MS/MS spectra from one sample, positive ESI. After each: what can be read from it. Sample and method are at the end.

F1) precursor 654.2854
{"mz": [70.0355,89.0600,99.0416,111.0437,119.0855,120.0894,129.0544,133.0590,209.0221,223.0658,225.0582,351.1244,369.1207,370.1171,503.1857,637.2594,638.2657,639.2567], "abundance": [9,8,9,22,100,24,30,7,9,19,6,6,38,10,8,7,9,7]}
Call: Formula candidates: C30H44N3O13+ (score 0.15, explains 93%). Fragments with one fitting formula: 119.0855 C9H11+, 89.0600 C4H9O2+. Eluted at 2.7 min.

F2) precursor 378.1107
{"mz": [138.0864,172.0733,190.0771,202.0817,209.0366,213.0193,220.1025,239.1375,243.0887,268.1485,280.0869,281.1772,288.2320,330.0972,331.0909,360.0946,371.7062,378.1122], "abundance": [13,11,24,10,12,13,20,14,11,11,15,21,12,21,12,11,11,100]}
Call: Precursor loses C6H8O6 to 202.0817. Eluted at 1.7 min.

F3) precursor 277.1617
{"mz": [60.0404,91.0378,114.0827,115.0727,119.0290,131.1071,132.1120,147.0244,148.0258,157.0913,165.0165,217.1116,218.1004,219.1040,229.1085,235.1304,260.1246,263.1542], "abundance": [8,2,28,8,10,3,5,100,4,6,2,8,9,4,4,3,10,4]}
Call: Ion formula probably C14H21N4O2+. A better scan would help confirm this. Eluted at 1.0 min.

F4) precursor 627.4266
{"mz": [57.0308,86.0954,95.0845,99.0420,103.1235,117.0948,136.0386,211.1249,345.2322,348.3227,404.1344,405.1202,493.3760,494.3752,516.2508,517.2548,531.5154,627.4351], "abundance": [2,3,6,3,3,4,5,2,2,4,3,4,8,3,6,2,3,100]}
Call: Fragments with one fitting formula: 103.1235 C5H15N2+, 86.0954 C5H12N+. Often a marker: 86.0954 (leucine or isoleucine immonium); isomers are possible. Eluted at 3.5 min.

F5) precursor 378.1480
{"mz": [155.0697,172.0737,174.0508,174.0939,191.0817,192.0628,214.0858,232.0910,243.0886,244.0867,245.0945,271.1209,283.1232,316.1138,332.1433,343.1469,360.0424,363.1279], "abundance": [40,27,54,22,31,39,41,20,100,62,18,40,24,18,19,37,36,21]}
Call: Precursor loses CH2O2 to 332.1433, C6H10O4 to 232.0910. Eluted at 1.5 min.

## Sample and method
Organism: Antarctic bacteria
Instrument: Agilent QTOF
Medium: ISP2
Treatment: untreated control
Project: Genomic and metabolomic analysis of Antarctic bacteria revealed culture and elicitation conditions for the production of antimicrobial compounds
Keywords: Metabolome, Antarctic, Bacteria
